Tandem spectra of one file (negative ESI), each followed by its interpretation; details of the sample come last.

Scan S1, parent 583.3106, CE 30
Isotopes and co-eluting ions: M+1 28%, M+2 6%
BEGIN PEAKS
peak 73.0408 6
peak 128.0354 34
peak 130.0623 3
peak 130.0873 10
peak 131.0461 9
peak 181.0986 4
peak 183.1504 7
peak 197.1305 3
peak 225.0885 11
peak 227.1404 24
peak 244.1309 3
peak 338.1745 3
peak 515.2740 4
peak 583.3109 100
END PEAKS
Not annotated. Elutes at 6.9 min.

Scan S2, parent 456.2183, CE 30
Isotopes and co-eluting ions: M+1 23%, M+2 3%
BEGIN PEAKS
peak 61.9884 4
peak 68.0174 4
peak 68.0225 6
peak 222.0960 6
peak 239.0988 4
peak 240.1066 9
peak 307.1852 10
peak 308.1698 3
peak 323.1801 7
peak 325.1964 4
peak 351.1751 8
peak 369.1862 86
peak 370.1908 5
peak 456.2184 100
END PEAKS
Tentative formulas, best first: C21H34N3O6S- 0.44. Elutes at 7.0 min.

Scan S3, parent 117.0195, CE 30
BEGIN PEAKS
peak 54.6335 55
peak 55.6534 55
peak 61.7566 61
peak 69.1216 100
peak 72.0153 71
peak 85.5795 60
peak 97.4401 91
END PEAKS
Ion formula probably C4H5O4-. May be an in-source fragment. Some main peaks are unassigned, so the spectrum may be mixed. The spectrum may be mixed. Elutes at 7.0 min.

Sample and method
Acquired on: Thermo Scientific Q Exactive Plus
